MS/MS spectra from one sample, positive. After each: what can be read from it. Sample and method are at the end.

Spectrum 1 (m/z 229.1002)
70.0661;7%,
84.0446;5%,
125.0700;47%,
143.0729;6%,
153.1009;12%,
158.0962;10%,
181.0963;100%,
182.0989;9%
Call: Tentatively cyclo(methionylpropyl), CSCCC1NC(=O)C2CCCN2C1=O or a related isomer (C10H16N2O2S, [M+H]+). Estimated probability 0.59. RT = 148 s.
Assigned peaks: m/z 84.0446 C4H6NO+; m/z 125.0700 C6H9N2O+; m/z 153.1009 C8H13N2O+ (loss of C2H4OS); m/z 181.0963 C9H13N2O2+ (loss of CH4S)
Ranked candidates for C10H16N2O2S [M+H]+: cyclo(methionylpropyl), CSCCC1NC(=O)C2CCCN2C1=O: 59%; something else: 41%

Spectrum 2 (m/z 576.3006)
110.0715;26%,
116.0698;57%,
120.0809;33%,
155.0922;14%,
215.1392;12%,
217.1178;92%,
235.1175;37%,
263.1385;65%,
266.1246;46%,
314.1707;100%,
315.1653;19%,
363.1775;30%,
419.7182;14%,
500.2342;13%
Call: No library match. No confident formula. Fragments with one fitting formula: 155.0922 C6H11N4O+, 120.0809 C8H10N+, 116.0698 C5H10NO2+. Commonly read as 120.0809 (phenylalanine immonium), though other structures fit. RT = 149 s

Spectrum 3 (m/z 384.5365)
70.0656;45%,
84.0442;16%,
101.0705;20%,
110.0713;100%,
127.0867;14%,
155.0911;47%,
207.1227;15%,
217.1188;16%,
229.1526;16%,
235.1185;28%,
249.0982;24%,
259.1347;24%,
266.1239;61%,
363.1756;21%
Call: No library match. No confident formula. Fragments with one fitting formula: 127.0867 C6H11N2O+, 101.0705 C4H9N2O+, 84.0442 C4H6NO+, 70.0656 C4H8N+. Commonly read as 84.0442 (glutamate or glutamine fragment), 70.0656 (proline immonium), though other structures fit. RT = 150 s

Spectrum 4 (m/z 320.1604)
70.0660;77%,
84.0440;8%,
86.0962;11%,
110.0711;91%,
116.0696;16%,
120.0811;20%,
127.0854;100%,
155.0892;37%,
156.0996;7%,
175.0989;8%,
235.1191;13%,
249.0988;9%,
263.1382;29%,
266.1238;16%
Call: Likely Gly-Pro-Phe, NCC(=O)N1CCCC1C(=O)NC(Cc1ccccc1)C(=O)O or a close isomer (C16H21N3O4, [M+H]+). Likely class: Polypeptides. Estimated probability 0.73. RT = 151 s.
Assigned peaks: m/z 84.0440 C4H6NO+; m/z 86.0962 C5H12N+; m/z 110.0711 C5H8N3+; m/z 116.0696 C5H10NO2+; m/z 120.0811 C8H10N+; m/z 127.0854 C6H11N2O+; m/z 235.1191 C13H17NO3+•; m/z 263.1382 C14H19N2O3+ (loss of C2H3NO)
Ranked candidates for C16H21N3O4 [M+H]+: Gly-Pro-Phe, NCC(=O)N1CCCC1C(=O)NC(Cc1ccccc1)C(=O)O: 73%; something else: 27%

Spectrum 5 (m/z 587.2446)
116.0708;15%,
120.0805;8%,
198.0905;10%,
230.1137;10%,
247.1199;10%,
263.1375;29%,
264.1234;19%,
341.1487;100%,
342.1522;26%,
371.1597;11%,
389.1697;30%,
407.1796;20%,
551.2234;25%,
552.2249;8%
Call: Best ion formula, uncertain: C26H39N2O13+. Estimated probability 0.61. RT = 153 s.
Assigned peaks: m/z 116.0708 C5H10NO2+; m/z 120.0805 C8H10N+; m/z 198.0905 C13H12NO+; m/z 263.1375 C14H19N2O3+; m/z 264.1234 C14H18NO4+; m/z 389.1697 C20H25N2O6+; m/z 407.1796 C20H27N2O7+; m/z 551.2234 C26H35N2O11+ (loss of 2 H2O)

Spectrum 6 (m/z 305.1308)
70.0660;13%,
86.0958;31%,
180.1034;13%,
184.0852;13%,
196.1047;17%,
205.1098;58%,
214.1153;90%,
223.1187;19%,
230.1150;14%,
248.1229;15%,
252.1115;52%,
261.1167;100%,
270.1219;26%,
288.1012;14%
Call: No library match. No confident formula. Fragments with one fitting formula: 86.0958 C5H12N+. Commonly read as 86.0958 (leucine or isoleucine immonium), though other structures fit. RT = 154 s

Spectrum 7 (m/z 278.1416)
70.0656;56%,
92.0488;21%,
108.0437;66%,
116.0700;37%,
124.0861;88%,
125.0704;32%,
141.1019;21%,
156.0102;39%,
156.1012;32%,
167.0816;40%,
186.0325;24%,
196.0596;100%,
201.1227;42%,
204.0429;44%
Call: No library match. No confident formula. Fragments with one fitting formula: 124.0861 C6H10N3+, 116.0700 C5H10NO2+, 92.0488 C6H6N+, 70.0656 C4H8N+. Commonly read as 70.0656 (proline immonium), though other structures fit. RT = 161 s

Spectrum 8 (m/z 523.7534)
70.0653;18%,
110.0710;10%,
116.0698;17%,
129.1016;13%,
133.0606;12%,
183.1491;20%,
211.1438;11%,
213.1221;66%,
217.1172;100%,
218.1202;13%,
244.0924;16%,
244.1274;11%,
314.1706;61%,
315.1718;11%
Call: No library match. No confident formula. Fragments with one fitting formula: 116.0698 C5H10NO2+, 110.0710 C5H8N3+, 70.0653 C4H8N+. Commonly read as 70.0653 (proline immonium), though other structures fit. RT = 162 s

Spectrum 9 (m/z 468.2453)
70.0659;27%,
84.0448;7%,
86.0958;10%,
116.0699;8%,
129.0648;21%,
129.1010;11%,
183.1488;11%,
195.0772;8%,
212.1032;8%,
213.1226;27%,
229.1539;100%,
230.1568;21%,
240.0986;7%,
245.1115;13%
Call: Best ion formula, uncertain: C21H34N5O7+. The call may need more than this one scan. Estimated probability 0.55. RT = 164 s.
Assigned peaks: m/z 70.0659 C4H8N+; m/z 84.0448 C4H6NO+; m/z 86.0958 C5H12N+; m/z 116.0699 C5H10NO2+; m/z 129.0648 C5H9N2O2+; m/z 129.1010 C6H13N2O+; m/z 183.1488 C10H19N2O+; m/z 212.1032 C9H14N3O3+; m/z 213.1226 C10H17N2O3+; m/z 229.1539 C11H21N2O3+; m/z 245.1115 C8H15N5O4+•
Ranked candidates for C21H33N5O7 [M+H]+: CC(C)CC(NC(=O)C1CCCN1C(=O)C(CCC(N)=O)NC(=O)C1CCC(=O)N1)C(=O)O: 9%; CCC(C)C(NC(=O)C1CCCN1C(=O)C(CCC(N)=O)NC(=O)C1CCC(=O)N1)C(=O)O (in silico): 3%; something else: 88%

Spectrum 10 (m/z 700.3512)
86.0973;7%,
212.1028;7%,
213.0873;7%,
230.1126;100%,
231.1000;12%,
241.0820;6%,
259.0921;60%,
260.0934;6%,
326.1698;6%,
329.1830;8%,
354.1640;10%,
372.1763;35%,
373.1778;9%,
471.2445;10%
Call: Tentatively CCC(C)C(NC(=O)C(CCC(=O)O)NC(=O)C(N)CCC(=O)O)C(=O)NC(C(=O)N1CCCC1C(=O)NC(CC(N)=O)C(=O)O)C(C)C or a related isomer (C30H49N7O12, [M+H]+). Estimated probability 0.52. RT = 165 s.
Assigned peaks: m/z 212.1028 C9H14N3O3+; m/z 230.1126 C9H16N3O4+; m/z 326.1698 C15H24N3O5+
Ranked candidates for C30H49N7O12 [M+H]+: CCC(C)C(NC(=O)C(CCC(=O)O)NC(=O)C(N)CCC(=O)O)C(=O)NC(C(=O)N1CCCC1C(=O)NC(CC(N)=O)C(=O)O)C(C)C: 33%; something else: 67%

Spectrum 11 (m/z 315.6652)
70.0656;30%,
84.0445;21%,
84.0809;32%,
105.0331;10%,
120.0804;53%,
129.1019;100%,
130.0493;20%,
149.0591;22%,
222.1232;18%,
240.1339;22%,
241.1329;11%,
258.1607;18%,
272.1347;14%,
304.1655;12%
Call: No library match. No confident formula. Fragments with one fitting formula: 84.0809 C5H10N+, 84.0445 C4H6NO+, 70.0656 C4H8N+. Commonly read as 84.0809 (lysine or pipecolate immonium), 84.0445 (glutamate or glutamine fragment), 70.0656 (proline immonium), though other structures fit. RT = 166 s

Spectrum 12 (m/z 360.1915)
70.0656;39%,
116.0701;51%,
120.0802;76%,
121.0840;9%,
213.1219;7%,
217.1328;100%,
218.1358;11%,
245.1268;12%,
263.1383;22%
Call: Tentatively Pro-Phe-Pro, O=C(NC(Cc1ccccc1)C(=O)N1CCCC1C(=O)O)C1CCCN1 or a related isomer (C19H25N3O4, [M+H]+). Likely class: Polypeptides. Estimated probability 0.57. RT = 167 s.
Assigned peaks: m/z 70.0656 C4H8N+; m/z 116.0701 C5H10NO2+; m/z 120.0802 C8H10N+; m/z 213.1219 C10H17N2O3+; m/z 217.1328 C13H17N2O+; m/z 263.1383 C14H19N2O3+ (loss of C5H7NO)
Ranked candidates for C19H25N3O4 [M+H]+: Pro-Phe-Pro, O=C(NC(Cc1ccccc1)C(=O)N1CCCC1C(=O)O)C1CCCN1: 57%; Phe-Pro-Pro, NC(Cc1ccccc1)C(=O)N1CCCC1C(=O)N1CCCC1C(=O)O: 8%; something else: 35%

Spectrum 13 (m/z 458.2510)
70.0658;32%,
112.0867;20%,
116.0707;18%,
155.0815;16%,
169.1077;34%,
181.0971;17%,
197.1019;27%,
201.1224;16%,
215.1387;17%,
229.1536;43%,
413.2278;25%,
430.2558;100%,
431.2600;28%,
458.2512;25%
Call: Best ion formula, uncertain: C22H32N7O4+. Estimated probability 0.69. RT = 168 s.
Assigned peaks: m/z 70.0658 C4H8N+; m/z 112.0867 C5H10N3+; m/z 116.0707 C5H10NO2+; m/z 155.0815 C7H11N2O2+; m/z 169.1077 C7H13N4O+; m/z 181.0971 C9H13N2O2+; m/z 197.1019 C8H13N4O2+; m/z 201.1224 C9H17N2O3+; m/z 215.1387 C10H19N2O3+; m/z 229.1536 C11H21N2O3+; m/z 413.2278 C21H29N6O3+ (loss of CH3NO); m/z 430.2558 C21H32N7O3+ (loss of CO); m/z 458.2512 C22H32N7O4+ precursor
Ranked candidates for C22H31N7O4 [M+H]+: N=C(N)NCCCC1NC(=O)CNC(=O)C2CCCN2C(=O)C(Cc2ccccc2)NC1=O (in silico): 8%; N=C(N)NCCCC1NC(=O)C2CCCN2C(=O)C(Cc2ccccc2)NC(=O)CNC1=O (in silico): 4%; something else: 88%

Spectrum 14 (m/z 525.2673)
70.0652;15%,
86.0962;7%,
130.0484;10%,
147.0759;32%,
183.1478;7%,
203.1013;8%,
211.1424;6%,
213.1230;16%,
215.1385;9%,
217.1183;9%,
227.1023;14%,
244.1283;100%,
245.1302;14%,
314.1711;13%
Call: C23H37N6O8+; most likely C23H36N6O8 as [M+H]+. No structure assigned. Likely class: Polypeptides. Estimated probability 0.84. RT = 169 s.
Assigned peaks: m/z 70.0652 C4H8N+; m/z 86.0962 C5H12N+; m/z 147.0759 C5H11N2O3+; m/z 203.1013 C8H15N2O4+; m/z 213.1230 C10H17N2O3+; m/z 215.1385 C10H19N2O3+; m/z 227.1023 C10H15N2O4+; m/z 244.1283 C10H18N3O4+; m/z 314.1711 C14H24N3O5+
Ranked candidates for C23H36N6O8 [M+H]+: CC(C)CC(NC(=O)CNC(=O)C1CCC(=O)N1)C(=O)N1CCCC1C(=O)NC(CCC(N)=O)C(=O)O (in silico): 9%; CCC(C)C(NC(=O)CNC(=O)C1CCC(=O)N1)C(=O)N1CCCC1C(=O)NC(CCC(N)=O)C(=O)O (in silico): 4%; something else: 87%

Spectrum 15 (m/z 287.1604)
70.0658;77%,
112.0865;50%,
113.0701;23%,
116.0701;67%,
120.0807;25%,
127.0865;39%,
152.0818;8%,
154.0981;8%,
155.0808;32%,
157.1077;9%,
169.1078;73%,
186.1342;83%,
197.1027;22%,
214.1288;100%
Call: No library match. No confident formula. Fragments with one fitting formula: 169.1078 C7H13N4O+, 157.1077 C6H13N4O+, 127.0865 C6H11N2O+, 120.0807 C8H10N+, 116.0701 C5H10NO2+, 113.0701 C5H9N2O+, 112.0865 C5H10N3+. Commonly read as 120.0807 (phenylalanine immonium), though other structures fit. RT = 170 s

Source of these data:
Organism: Homo sapiens
Acquired on: maXis
Preparation in this study: Stool swabs extracted in 1:9 water:ethanol overnight at -20 C; milk extracted with methanol (1:4), resuspended in 1:1 methanol:water. C18 UHPLC, Bruker maXis HD qToF, positive mode MS/MS.
This injection: material: milk feed; method: C18 RP-UHPLC, positive mode, Bruker maXis; clinical group: preterm infant
Title: CMI - IPH - The Association Between Milk Feedings in the Preterm Population
